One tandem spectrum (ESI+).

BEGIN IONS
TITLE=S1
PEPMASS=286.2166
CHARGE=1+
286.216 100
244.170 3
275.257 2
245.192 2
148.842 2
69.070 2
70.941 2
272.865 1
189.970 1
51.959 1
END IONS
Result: Ion formula probably C19H28NO+. Retention 6.1 min.

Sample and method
Source given for the study: environmental samples
Mass spectrometer: Q Exactive
Method: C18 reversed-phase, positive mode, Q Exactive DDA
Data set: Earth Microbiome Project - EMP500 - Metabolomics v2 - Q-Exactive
